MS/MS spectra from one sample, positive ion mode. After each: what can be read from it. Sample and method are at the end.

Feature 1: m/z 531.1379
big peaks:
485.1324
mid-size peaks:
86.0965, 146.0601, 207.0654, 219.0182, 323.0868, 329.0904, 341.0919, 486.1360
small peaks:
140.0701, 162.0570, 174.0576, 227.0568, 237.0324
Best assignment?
Losses from the precursor: CH2O2 to 485.1324. Small ions: 86.0965 C5H12N+. Possible markers: 86.0965 (leucine or isoleucine immonium). Formula: undetermined. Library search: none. Retention time: 2.1 min.

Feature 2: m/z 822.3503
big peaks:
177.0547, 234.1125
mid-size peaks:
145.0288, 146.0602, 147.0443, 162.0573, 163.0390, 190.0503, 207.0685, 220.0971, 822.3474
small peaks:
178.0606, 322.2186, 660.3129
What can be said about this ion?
Formula: undetermined. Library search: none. Retention time: 2.8 min.

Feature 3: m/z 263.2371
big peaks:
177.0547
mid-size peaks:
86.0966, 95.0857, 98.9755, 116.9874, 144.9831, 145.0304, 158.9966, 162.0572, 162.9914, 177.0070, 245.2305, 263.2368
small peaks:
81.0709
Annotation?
Small ions: 95.0857 C7H11+, 81.0709 C6H9+. Formula: undetermined. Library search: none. Retention time: 1.2 min.

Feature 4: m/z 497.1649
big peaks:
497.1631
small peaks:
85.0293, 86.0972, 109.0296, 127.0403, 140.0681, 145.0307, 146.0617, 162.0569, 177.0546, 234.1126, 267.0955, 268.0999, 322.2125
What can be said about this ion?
Small ions: 109.0296 C6H5O2+, 86.0972 C5H12N+, 85.0293 C4H5O2+. Possible markers: 86.0972 (leucine or isoleucine immonium). Formula: undetermined. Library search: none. Retention time: 2.2 min.

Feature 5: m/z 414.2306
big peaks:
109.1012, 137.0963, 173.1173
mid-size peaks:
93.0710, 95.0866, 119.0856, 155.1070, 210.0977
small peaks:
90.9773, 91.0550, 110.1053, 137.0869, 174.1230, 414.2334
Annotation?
Small ions: 119.0856 C9H11+, 109.1012 C8H13+, 95.0866 C7H11+, 93.0710 C7H9+, 91.0550 C7H7+. Formula candidates: C17H36NO10+, score 0.11. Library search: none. Retention time: 4.5 min.

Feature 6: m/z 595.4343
big peaks:
81.0701 [C6H9+], 95.0856 [C7H11+], 279.2318 [C18H31O2+], 595.4332 [C36H60NaO5+ precursor]
mid-size peaks:
93.0699 [C7H9+], 109.1015 [C8H13+], 121.1012 [C9H13+], 123.1168 [C9H15+], 280.2350, 315.1978 [C20H27O3+], 319.2251
small peaks:
107.0855 [C8H11+], 137.1329 [C10H17+], 560.4757
Identity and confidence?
Ion formula probably C36H60NaO5+. A better scan would help confirm this. Confidence 0.68. Retention time: 6.3 min.

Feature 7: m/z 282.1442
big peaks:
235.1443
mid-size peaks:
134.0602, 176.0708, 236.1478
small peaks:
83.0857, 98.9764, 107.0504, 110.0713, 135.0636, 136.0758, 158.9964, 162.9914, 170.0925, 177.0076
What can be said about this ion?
Small ions: 83.0857 C6H11+. Formula: undetermined. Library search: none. Retention time: 0.7 min.

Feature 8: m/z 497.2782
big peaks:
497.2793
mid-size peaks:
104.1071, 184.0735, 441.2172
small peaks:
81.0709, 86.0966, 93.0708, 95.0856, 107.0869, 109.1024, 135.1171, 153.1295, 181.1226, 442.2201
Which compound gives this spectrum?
Losses from the precursor: C4H8 to 441.2172. Small ions: 135.1171 C10H15+, 104.1071 C5H14NO+, 95.0856 C7H11+, 93.0708 C7H9+, 86.0966 C5H12N+, 81.0709 C6H9+. Possible markers: 104.1071 (choline). Formula: undetermined. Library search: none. Retention time: 5.8 min.

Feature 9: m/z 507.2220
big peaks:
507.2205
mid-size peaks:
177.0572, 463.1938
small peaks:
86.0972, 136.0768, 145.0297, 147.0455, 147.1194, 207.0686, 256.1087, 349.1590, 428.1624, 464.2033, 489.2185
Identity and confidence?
Small ions: 136.0768 C8H10NO+, 86.0972 C5H12N+. Possible markers: 136.0768 (tyrosine immonium), 86.0972 (leucine or isoleucine immonium). Formula: undetermined. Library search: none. Retention time: 3.1 min.

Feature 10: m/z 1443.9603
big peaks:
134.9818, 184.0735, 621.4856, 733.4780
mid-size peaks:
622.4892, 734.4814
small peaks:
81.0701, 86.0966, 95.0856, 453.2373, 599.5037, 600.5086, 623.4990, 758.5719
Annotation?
Small ions: 95.0856 C7H11+, 86.0966 C5H12N+, 81.0701 C6H9+. Formula: undetermined. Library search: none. Retention time: 6.2 min.

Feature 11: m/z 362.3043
big peaks:
332.2947 [C22H38NO+ (CH2O lost)], 362.3055 [C23H40NO2+ precursor]
mid-size peaks:
333.2981
small peaks:
81.0706, 83.0500 [C5H7O+], 85.0655, 94.0662 [C6H8N+], 95.0864, 109.1024, 179.1446, 250.2561, 262.2528 [C18H32N+], 334.3073, 344.2992
Best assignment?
Ion formula probably C23H40NO2+. Confidence 0.78. Retention time: 6.0 min.

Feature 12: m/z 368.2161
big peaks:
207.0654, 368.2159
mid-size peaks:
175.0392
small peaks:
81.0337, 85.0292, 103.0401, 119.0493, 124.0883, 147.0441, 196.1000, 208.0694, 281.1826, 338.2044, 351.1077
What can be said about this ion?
The ion is C16H31N3NaO5+. This ion alone may not settle the call. Retention time: 2.7 min.

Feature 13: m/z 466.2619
big peaks:
466.2628 [C20H37N5NaO6+ precursor]
small peaks:
86.0974 [C5H12N+], 120.0809 [C8H10N+], 140.0682 [C5H11NNaO2+], 147.0463, 162.0573, 173.1313, 177.0567 [C13H7N+•], 188.0719 [C11H10NO2+], 204.1037, 234.1151 [C16H14N2+•], 267.1371, 292.2043, 322.2151
What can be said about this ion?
Ion formula probably C20H37N5NaO6+. This ion alone may not settle the call. Confidence 0.52. Retention time: 2.2 min.

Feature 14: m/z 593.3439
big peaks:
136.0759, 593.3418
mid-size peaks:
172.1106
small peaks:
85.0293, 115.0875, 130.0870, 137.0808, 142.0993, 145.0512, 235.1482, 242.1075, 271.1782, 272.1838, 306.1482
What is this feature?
Small ions: 130.0870 C6H12NO2+, 115.0875 C5H11N2O+. Formula: undetermined. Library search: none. Retention time: 1.6 min.

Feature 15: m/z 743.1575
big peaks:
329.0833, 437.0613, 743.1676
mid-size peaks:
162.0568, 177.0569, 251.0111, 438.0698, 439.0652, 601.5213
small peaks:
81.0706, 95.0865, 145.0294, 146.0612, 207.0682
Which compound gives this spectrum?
Small ions: 95.0865 C7H11+, 81.0706 C6H9+. Formula: undetermined. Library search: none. Retention time: 3.6 min.

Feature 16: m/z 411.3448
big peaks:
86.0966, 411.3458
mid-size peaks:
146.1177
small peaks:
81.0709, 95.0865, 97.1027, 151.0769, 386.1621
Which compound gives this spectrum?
Small ions: 95.0865 C7H11+, 86.0966 C5H12N+, 81.0709 C6H9+. Possible markers: 86.0966 (leucine or isoleucine immonium). Formula: undetermined. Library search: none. Retention time: 6.1 min.

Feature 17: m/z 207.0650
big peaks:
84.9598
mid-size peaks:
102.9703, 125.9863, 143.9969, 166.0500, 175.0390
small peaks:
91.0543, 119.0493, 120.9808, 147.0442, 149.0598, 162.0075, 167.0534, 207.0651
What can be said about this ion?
Reads as calcium adduct ion (CaC5H15N2O4+). Confidence 0.87. Retention time: 2.1 min.

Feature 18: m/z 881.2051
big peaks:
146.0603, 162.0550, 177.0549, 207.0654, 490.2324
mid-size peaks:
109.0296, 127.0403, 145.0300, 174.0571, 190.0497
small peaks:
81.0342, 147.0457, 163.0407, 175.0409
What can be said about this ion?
Small ions: 109.0296 C6H5O2+, 81.0342 C5H5O+. Formula: undetermined. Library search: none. Retention time: 3.5 min.

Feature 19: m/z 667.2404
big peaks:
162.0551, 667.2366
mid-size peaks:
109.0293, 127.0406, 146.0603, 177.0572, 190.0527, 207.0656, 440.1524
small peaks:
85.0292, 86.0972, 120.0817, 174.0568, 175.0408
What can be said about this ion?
Small ions: 120.0817 C8H10N+, 109.0293 C6H5O2+, 86.0972 C5H12N+, 85.0292 C4H5O2+. Formula: undetermined. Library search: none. Retention time: 3.4 min.

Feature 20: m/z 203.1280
big peaks:
97.1012 [C7H13+], 125.0961 [C8H13O+ (C2H6O3 lost)]
mid-size peaks:
83.0857 [C6H11+], 107.0855 [C8H11+ (C2H8O4 lost)], 135.0806 [C9H11O+ (CH8O3 lost)], 139.9821, 153.0932, 203.1280 [C10H19O4+ precursor]
small peaks:
79.0550 [C6H7+], 84.9606, 87.0441 [C4H7O2+], 98.1056, 126.1008, 157.1245
Best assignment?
Tentatively COC(=O)CCCCCCCC(=O)O (C10H18O4, [M+H]+). Confidence 0.63. Retention time: 3.6 min.
Candidates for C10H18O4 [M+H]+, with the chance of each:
0.63 COC(=O)CCCCCCCC(=O)O
0.09 Sebacic acid, O=C(O)CCCCCCCCC(=O)O
0.28 not listed

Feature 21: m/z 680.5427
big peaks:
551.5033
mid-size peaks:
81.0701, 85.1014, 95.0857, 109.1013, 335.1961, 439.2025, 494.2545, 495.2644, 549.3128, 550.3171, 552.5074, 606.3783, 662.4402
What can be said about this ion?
Losses from the precursor: C5H7NO3 to 551.5033. Small ions: 109.1013 C8H13+, 95.0857 C7H11+, 85.1014 C6H13+, 81.0701 C6H9+. Formula: undetermined. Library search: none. Retention time: 6.5 min.

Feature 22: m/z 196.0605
big peaks:
150.0551 [C8H8NO2+ (CH2O2 lost)], 178.0499 [C9H8NO3+ (H2O lost)], 196.0605 [C9H10NO4+ precursor]
mid-size peaks:
137.0490, 140.0707 [C7H10NO2+ (C2O2 lost)], 149.9617, 172.9799
small peaks:
122.0600 [C7H8NO+ (C2H2O3 lost)], 123.0441 [C7H7O2+ (C2H3NO2 lost)], 131.9511, 139.0627, 151.0394 [C8H7O3+ (CH3NO lost)], 179.0534, 181.0370 [C8H7NO4+•]
Which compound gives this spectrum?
[M+H]+ of C9H9NO4; a weak lead is 2-Hydroxy-7-methoxy-2H-1,4-benzoxazin-3(4H)-one, COc1ccc2c(c1)OC(O)C(=O)N2 or something close to it. Confidence 0.50. Retention time: 0.5 min.
Candidates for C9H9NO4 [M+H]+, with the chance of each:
0.35 2-Hydroxy-7-methoxy-2H-1,4-benzoxazin-3(4H)-one, COc1ccc2c(c1)OC(O)C(=O)N2
0.65 not listed

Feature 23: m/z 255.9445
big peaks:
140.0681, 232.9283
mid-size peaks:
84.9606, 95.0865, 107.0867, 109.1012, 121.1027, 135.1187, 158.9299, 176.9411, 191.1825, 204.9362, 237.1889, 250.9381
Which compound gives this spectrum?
Likely inorganic or metal-containing ion. Confidence 0.80. Retention time: 4.5 min.

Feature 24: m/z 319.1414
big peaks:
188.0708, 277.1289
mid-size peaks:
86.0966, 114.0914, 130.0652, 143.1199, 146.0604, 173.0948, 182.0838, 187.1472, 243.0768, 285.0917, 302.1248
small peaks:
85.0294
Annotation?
Likely metal adduct ion. Confidence 0.56. Retention time: 1.7 min.

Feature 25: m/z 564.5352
big peaks:
266.2839 [C18H36N+], 282.2784 [C18H36NO+], 310.3096 [C20H40NO+]
mid-size peaks:
81.0709 [C6H9+], 95.0856 [C7H11+], 267.2871, 281.2948, 283.2824, 284.2940 [C18H38NO+], 309.3257, 546.5222 [C36H68NO2+ (H2O lost)]
small peaks:
109.1025, 299.3106, 311.3185
Annotation?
Tentatively the lipid Cer 36:2;O2 (C36H69NO3, [M+H]+). Confidence 0.56. Retention time: 6.9 min.

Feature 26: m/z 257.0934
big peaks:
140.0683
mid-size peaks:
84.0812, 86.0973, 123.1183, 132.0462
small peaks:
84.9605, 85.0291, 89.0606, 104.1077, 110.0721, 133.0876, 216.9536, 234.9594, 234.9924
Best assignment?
Small ions: 104.1077 C5H14NO+, 89.0606 C4H9O2+, 85.0291 C4H5O2+. Formula: undetermined. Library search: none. Retention time: 0.8 min.

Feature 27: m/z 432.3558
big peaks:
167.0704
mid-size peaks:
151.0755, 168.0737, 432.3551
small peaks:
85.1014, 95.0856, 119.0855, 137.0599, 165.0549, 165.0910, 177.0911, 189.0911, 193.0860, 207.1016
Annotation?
Small ions: 119.0855 C9H11+, 95.0856 C7H11+, 85.1014 C6H13+. Formula: undetermined. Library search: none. Retention time: 6.6 min.

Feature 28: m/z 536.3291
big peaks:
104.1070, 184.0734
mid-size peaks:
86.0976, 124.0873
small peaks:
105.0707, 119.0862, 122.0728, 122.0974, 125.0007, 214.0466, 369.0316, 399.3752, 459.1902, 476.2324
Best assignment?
Small ions: 119.0862 C9H11+, 105.0707 C8H9+, 104.1070 C5H14NO+, 86.0976 C5H12N+. Possible markers: 104.1070 (choline). Formula: undetermined. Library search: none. Retention time: 4.8 min.

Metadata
Source: Zea mays with Bacillus subtilis
Acquired on: Q-Exactive
Preparation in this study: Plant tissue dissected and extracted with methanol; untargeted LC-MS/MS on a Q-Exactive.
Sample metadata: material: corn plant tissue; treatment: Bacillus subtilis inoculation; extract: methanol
Data set: Corn-Bacillus Interaction V
